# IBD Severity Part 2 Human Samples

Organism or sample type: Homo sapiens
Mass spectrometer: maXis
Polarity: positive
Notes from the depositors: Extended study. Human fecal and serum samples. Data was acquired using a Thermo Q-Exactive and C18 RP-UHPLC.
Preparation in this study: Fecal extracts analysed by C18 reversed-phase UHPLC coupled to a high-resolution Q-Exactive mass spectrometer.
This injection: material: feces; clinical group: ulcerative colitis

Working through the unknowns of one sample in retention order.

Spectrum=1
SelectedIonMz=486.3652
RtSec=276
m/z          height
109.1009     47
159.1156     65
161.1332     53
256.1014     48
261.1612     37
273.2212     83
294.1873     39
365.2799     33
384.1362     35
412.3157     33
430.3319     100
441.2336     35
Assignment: Ion formula probably C30H48NO4+. This scan alone may not settle the call. Estimated probability 0.64.
Fragment ions: 109.1009: C8H13+; 159.1156: C12H15+; 161.1332: C12H17+; 261.1612: C20H21+; 273.2212: C19H29O+; 365.2799: C26H37O+; 412.3157: C27H42NO2+; 430.3319: C27H44NO3+

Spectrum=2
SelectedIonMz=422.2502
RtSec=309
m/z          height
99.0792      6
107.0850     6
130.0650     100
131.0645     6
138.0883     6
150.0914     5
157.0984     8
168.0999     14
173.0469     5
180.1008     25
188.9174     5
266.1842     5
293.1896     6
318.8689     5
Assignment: Ion C25H32N3O3+, likely [M+H]+ of C25H31N3O3; structure open. Estimated probability 0.86.
Fragment ions: 99.0792: C6H11O+; 107.0850: C8H11+; 130.0650: C9H8N+; 138.0883: C3H12N3O3+; 150.0914: C9H12NO+; 157.0984: C12H13+; 168.0999: C9H14NO2+; 180.1008: C10H14NO2+; 266.1842: C14H24N3O2+; 293.1896: C21H25O+

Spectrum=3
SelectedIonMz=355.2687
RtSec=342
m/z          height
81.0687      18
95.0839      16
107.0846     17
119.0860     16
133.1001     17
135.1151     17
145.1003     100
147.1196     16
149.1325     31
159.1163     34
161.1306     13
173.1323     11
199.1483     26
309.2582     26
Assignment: Ion formula probably C24H35O2+. May be an in-source fragment. Estimated probability 0.82.
Fragment ions: 81.0687: C6H9+; 95.0839: C7H11+; 107.0846: C8H11+; 119.0860: C9H11+; 133.1001: C10H13+; 135.1151: C10H15+; 145.1003: C11H13+; 149.1325: C11H17+; 159.1163: C12H15+; 161.1306: C12H17+; 173.1323: C13H17+; 199.1483: C15H19+; 309.2582: C23H33+

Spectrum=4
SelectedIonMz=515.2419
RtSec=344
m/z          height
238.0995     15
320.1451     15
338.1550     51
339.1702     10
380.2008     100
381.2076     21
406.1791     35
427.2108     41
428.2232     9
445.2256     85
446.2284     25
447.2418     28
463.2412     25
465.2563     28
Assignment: Ion C31H32FN2O4+, likely [M+H]+ of C31H31FN2O4; structure open. This scan alone may not settle the call. Estimated probability 0.78.
Possible structures for C31H31FN2O4 [M+H]+ (probability): CC(C)c1c(C(=O)Nc2ccc(O)cc2)c(-c2ccccc2)c(-c2ccc(F)cc2)n1CCCCC(=O)O (in silico) 0.12; none of these 0.88
Fragment ions: 238.0995: C16H13FN+

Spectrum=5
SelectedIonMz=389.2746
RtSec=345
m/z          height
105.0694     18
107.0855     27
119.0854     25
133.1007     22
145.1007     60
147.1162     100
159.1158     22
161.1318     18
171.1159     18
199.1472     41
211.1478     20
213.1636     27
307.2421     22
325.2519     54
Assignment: [M+H]+ of C24H36O4; best candidate, uncertain: 3,12-Diketocholanic acid, CC(CCC(=O)O)C1CCC2C3CCC4CC(=O)CCC4(C)C3CC(=O)C12C. Likely class: Steroids and steroid derivatives. Estimated probability 0.68.
Possible structures for C24H36O4 [M+H]+ (probability): 3,12-Diketocholanic acid, CC(CCC(=O)O)C1CCC2C3CCC4CC(=O)CCC4(C)C3CC(=O)C12C 0.68; 7,12-Dioxo-5beta-cholan-24-oic acid, CC(CCC(=O)O)C1CCC2C3C(=O)CC4CCCCC4(C)C3CC(=O)C12C 0.03; none of these 0.29
Fragment ions: 105.0694: C8H9+; 107.0855: C8H11+; 119.0854: C9H11+; 133.1007: C10H13+; 145.1007: C11H13+; 147.1162: C11H15+; 159.1158: C12H15+; 161.1318: C12H17+; 171.1159: C13H15+; 199.1472: C15H19+; 211.1478: C16H19+; 213.1636: C16H21+; 307.2421: C23H31+; 325.2519: C23H33O+

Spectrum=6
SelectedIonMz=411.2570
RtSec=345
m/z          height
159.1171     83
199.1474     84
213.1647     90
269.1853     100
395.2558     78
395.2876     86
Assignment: Ion formula probably C24H36NaO4+. This scan alone may not settle the call. Estimated probability 0.76.
Possible structures for C24H36O4 [M+Na]+ (probability): 3,12-Diketocholanic acid, CC(CCC(=O)O)C1CCC2C3CCC4CC(=O)CCC4(C)C3CC(=O)C12C 0.11; Bolandiol dipropionate, CCC(=O)OC1C=C2CCC3C(CCC4(C)C(OC(=O)CC)CCC34)C2CC1 0.04; none of these 0.85
Fragment ions: 159.1171: C12H15+; 199.1474: C15H19+; 213.1647: C16H21+; 269.1853: C17H26NaO+

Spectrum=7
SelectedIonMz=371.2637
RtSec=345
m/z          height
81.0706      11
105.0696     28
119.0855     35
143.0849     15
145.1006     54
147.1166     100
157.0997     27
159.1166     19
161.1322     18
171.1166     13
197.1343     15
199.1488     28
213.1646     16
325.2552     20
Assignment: Ion formula probably C24H35O3+. This ion alone may not settle the call. Estimated probability 0.76.
Fragment ions: 81.0706: C6H9+; 105.0696: C8H9+; 119.0855: C9H11+; 143.0849: C11H11+; 145.1006: C11H13+; 147.1166: C11H15+; 157.0997: C12H13+; 159.1166: C12H15+; 161.1322: C12H17+; 171.1166: C13H15+; 199.1488: C15H19+; 213.1646: C16H21+

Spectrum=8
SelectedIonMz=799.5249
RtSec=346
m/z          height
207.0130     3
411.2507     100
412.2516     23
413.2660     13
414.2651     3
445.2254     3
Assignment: Ion formula C48H72NaO8+; adduct and structure open. This scan alone may not settle the call. Estimated probability 0.95.
Possible structures for C24H36O4 [2M+Na]+ (probability): 3,12-Diketocholanic acid, CC(CCC(=O)O)C1CCC2C3CCC4CC(=O)CCC4(C)C3CC(=O)C12C 0.30; 3,6-Diketocholanic acid, CC(CCC(=O)O)C1CCC2C3CC(=O)C4CC(=O)CCC4(C)C3CCC12C 0.07; 7,12-Dioxo-5beta-cholan-24-oic acid, CC(CCC(=O)O)C1CCC2C3C(=O)CC4CCCCC4(C)C3CC(=O)C12C 0.03; none of these 0.60

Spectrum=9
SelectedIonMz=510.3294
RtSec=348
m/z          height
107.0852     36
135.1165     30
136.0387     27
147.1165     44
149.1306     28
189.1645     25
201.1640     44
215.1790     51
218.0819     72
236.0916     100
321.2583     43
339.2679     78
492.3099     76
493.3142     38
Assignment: Ion formula probably C31H44NO5+. Estimated probability 0.70.
Possible structures for C31H45NO6 [M+H-H2O]+ (probability): CC(CCC(=O)Nc1ccc(O)c(C(=O)O)c1)C1CCC2C3CCC4CC(O)CCC4(C)C3CC(O)C12C (in silico) 0.20; none of these 0.80
Fragment ions: 107.0852: C8H11+; 135.1165: C10H15+; 136.0387: C7H6NO2+; 147.1165: C11H15+; 149.1306: C11H17+; 189.1645: C14H21+; 201.1640: C15H21+; 215.1790: C16H23+; 218.0819: C12H12NO3+; 236.0916: C12H14NO4+; 339.2679: C24H35O+; 492.3099: C31H42NO4+

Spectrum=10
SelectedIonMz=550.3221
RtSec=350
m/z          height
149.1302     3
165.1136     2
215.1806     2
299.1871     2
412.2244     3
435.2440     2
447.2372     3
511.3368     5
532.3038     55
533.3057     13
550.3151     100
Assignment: Ion formula probably C31H45NNaO6+. This scan alone may not settle the call. Estimated probability 0.62.
Fragment ions: 412.2244: C28H30NO2+; 532.3038: C31H43NNaO5+; 550.3151: precursor

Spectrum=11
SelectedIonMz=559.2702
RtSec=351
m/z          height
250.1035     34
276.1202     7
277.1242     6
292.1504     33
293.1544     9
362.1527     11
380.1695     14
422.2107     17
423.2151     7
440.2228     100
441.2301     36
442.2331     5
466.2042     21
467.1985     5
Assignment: Ion C33H36FN2O5+, likely [M+H]+ of C33H35FN2O5; structure open. Likely class: Pyrroles. Estimated probability 0.83.

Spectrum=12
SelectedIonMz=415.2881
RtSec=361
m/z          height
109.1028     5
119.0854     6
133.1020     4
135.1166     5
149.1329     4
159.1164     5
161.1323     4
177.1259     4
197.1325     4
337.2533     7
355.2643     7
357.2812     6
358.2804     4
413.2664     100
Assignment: Ion formula C24H40NaO4+; adduct and structure open.

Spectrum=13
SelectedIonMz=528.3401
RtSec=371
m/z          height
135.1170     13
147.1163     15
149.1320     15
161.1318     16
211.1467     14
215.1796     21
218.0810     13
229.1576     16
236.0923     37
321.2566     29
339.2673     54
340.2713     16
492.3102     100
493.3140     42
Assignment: Ion C31H46NO6+, likely [M+H]+ of C31H45NO6; structure open. Likely class: Steroids and steroid derivatives. This scan alone may not settle the call. Estimated probability 0.91.
Possible structures for C31H45NO6 [M+H]+ (probability): CC(CCC(=O)Nc1ccc(O)c(C(=O)O)c1)C1CCC2C3CCC4CC(O)CCC4(C)C3CC(O)C12C (in silico) 0.16; CC(CCC(=O)Nc1ccc(O)c(C(=O)O)c1)C1CCC2C3C(O)CC4CC(O)CCC4(C)C3CCC12C 0.05; none of these 0.79
Fragment ions: 135.1170: C10H15+; 147.1163: C11H15+; 149.1320: C11H17+; 161.1318: C12H17+; 211.1467: C16H19+; 215.1796: C16H23+; 218.0810: C12H12NO3+; 229.1576: C16H21O+; 236.0923: C12H14NO4+; 321.2566: C24H33+; 339.2673: C24H35O+; 492.3102: C31H42NO4+

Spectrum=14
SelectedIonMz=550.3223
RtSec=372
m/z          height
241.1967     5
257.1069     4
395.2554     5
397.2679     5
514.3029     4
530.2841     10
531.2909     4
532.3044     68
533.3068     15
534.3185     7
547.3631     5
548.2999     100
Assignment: Ion formula probably C31H45NNaO6+. This scan alone may not settle the call.

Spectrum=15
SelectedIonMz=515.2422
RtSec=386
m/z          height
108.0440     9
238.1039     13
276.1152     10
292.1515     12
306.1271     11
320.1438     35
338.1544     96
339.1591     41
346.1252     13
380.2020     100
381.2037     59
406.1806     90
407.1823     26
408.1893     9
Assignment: Ion C31H32FN2O4+, likely [M+H]+ of C31H31FN2O4; structure open. Estimated probability 0.84.
Possible structures for C31H31FN2O4 [M+H]+ (probability): CC(C)c1c(C(=O)Nc2ccc(O)cc2)c(-c2ccccc2)c(-c2ccc(F)cc2)n1CCCCC(=O)O (in silico) 0.16; none of these 0.84
Fragment ions: 276.1152: C19H15FN+; 346.1252: C22H17FNO2+; 408.1893: C28H26NO2+

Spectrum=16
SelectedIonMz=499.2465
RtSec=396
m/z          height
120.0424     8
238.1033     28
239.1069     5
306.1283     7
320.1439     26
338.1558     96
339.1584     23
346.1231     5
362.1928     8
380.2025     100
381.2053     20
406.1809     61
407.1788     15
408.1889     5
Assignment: Ion formula probably C31H32FN2O3+. This scan alone may not settle the call. Estimated probability 0.54.
Possible structures for C31H31FN2O3 [M+H]+ (probability): CC(C)c1c(C(=O)Nc2ccccc2)c(-c2ccccc2)c(-c2ccc(F)cc2)n1CCCCC(=O)O 0.32; none of these 0.68
Fragment ions: 120.0424: C7H6NO+; 238.1033: C16H13FN+; 346.1231: C22H17FNO2+; 362.1928: C24H25FNO+; 408.1889: C28H26NO2+

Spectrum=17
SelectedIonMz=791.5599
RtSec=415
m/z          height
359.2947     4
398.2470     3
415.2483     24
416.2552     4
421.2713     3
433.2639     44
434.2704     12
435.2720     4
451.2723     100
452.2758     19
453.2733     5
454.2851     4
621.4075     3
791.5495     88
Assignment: Ion formula C48H80KO6+; adduct and structure open. This ion alone may not settle the call. Much of the strong signal is not assigned to this ion.

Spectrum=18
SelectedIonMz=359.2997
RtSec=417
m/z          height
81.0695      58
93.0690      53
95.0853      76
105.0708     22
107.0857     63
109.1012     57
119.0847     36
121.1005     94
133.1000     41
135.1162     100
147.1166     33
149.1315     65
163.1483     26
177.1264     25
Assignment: [M+H-H2O]+ of C24H40O3; best candidate, uncertain: Lithocholic acid, CC(CCC(=O)O)C1CCC2C3CCC4CC(O)CCC4(C)C3CCC12C. Likely class: Steroids and steroid derivatives. Estimated probability 0.60.
Possible structures for C24H40O3 [M+H-H2O]+ (probability): Lithocholic acid, CC(CCC(=O)O)C1CCC2C3CCC4CC(O)CCC4(C)C3CCC12C 0.60; CC(CCC(=O)O)C1CCC2C3CCC4CCCC(O)C4(C)C3CCC12C 0.04; 7alpha-Hydroxy-5beta-cholan-24-oic Acid, CC(CCC(=O)O)C1CCC2C3C(O)CC4CCCCC4(C)C3CCC12C 0.03; none of these 0.33
Fragment ions: 81.0695: C6H9+; 93.0690: C7H9+; 95.0853: C7H11+; 105.0708: C8H9+; 107.0857: C8H11+; 109.1012: C8H13+; 119.0847: C9H11+; 121.1005: C9H13+; 133.1000: C10H13+; 135.1162: C10H15+; 147.1166: C11H15+; 149.1315: C11H17+; 163.1483: C12H19+; 177.1264: C12H17O+

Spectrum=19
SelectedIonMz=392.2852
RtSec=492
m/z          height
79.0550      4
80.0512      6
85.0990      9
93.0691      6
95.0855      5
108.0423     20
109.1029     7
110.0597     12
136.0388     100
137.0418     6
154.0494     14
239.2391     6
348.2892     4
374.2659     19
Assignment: Likely 5-(hexadecanoylamino)-2-hydroxybenzoic acid, CCCCCCCCCCCCCCCC(=O)Nc1ccc(O)c(C(=O)O)c1 or a close isomer (C23H37NO4, [M+H]+). Likely class: Benzene and substituted derivatives. Estimated probability 0.74.
Possible structures for C23H37NO4 [M+H]+ (probability): 5-(hexadecanoylamino)-2-hydroxybenzoic acid, CCCCCCCCCCCCCCCC(=O)Nc1ccc(O)c(C(=O)O)c1 0.74; none of these 0.26
Fragment ions: 79.0550: C6H7+; 85.0990: C6H13+; 93.0691: C7H9+; 95.0855: C7H11+; 108.0423: C6H6NO+; 110.0597: C6H8NO+; 136.0388: C7H6NO2+; 154.0494: C7H8NO3+; 348.2892: C22H38NO2+; 374.2659: C23H36NO3+

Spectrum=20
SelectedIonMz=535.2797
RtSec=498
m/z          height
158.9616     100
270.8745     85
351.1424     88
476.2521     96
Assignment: Likely siloxane background ion. This scan alone may not settle the call. Estimated probability 0.89.

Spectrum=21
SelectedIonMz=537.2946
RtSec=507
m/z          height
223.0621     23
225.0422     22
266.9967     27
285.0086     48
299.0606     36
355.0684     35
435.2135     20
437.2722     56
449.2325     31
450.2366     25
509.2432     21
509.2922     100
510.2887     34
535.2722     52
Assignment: Likely siloxane background ion. Estimated probability 0.95.

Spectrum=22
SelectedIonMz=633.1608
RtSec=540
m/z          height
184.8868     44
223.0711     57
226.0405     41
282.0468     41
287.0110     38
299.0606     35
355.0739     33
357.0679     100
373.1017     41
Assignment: Likely siloxane background ion. This scan alone may not settle the call. Estimated probability 0.92.

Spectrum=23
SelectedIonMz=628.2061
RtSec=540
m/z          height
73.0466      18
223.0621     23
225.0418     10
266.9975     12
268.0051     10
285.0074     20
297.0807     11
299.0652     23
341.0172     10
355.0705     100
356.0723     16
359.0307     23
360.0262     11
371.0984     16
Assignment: Likely siloxane background ion. Estimated probability 0.95.

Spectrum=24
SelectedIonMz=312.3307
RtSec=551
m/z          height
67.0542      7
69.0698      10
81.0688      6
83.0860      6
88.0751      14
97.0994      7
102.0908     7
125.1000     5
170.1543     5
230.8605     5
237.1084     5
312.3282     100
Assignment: Ion formula probably C20H42NO+. This scan alone may not settle the call. Estimated probability 0.74.
Fragment ions: 67.0542: C5H7+; 69.0698: C5H9+; 81.0688: C6H9+; 83.0860: C6H11+; 88.0751: C4H10NO+; 97.0994: C7H13+; 102.0908: C5H12NO+; 170.1543: C10H20NO+

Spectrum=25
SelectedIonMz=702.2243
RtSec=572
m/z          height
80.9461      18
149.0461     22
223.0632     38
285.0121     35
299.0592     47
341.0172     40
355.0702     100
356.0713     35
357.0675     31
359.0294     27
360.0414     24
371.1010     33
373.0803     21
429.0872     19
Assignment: Likely siloxane background ion. Estimated probability 0.95.

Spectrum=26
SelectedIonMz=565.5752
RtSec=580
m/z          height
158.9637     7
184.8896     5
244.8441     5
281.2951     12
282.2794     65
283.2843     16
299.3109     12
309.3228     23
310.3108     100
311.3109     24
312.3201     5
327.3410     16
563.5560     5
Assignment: Likely N-[2-(hexadecanoylamino)ethyl]octadecanamide, CCCCCCCCCCCCCCCCCC(=O)NCCNC(=O)CCCCCCCCCCCCCCC or a close isomer (C36H72N2O2, [M+H]+). Likely class: Fatty Acyls. Estimated probability 0.73.
Possible structures for C36H72N2O2 [M+H]+ (probability): N-[2-(hexadecanoylamino)ethyl]octadecanamide, CCCCCCCCCCCCCCCCCC(=O)NCCNC(=O)CCCCCCCCCCCCCCC 0.73; none of these 0.27
Fragment ions: 281.2951: C18H37N2+; 282.2794: C18H36NO+; 309.3228: C20H41N2+; 310.3108: C20H40NO+

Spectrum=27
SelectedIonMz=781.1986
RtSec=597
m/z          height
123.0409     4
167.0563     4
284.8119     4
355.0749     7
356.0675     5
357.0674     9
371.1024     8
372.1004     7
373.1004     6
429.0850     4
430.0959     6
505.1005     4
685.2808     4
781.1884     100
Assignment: Likely siloxane background ion. This scan alone may not settle the call. Estimated probability 0.93.

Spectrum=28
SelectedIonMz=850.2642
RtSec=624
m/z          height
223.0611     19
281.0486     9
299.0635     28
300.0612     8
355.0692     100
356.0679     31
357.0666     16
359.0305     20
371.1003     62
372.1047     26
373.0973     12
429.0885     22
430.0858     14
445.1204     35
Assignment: Likely siloxane background ion. Estimated probability 0.95.

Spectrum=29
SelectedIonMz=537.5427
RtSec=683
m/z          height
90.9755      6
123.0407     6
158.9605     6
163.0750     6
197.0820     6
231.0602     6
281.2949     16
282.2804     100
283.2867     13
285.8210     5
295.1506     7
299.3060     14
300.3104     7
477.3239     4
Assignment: Tentatively N-[2-(hexadecanoylamino)ethyl]hexadecanamide, CCCCCCCCCCCCCCCC(=O)NCCNC(=O)CCCCCCCCCCCCCCC or a related isomer (C34H68N2O2, [M+H]+). Likely class: Fatty Acyls. Estimated probability 0.60.
Possible structures for C34H68N2O2 [M+H]+ (probability): N-[2-(hexadecanoylamino)ethyl]hexadecanamide, CCCCCCCCCCCCCCCC(=O)NCCNC(=O)CCCCCCCCCCCCCCC 0.60; none of these 0.40
Fragment ions: 281.2949: C18H37N2+; 282.2804: C18H36NO+; 299.3060: C18H39N2O+
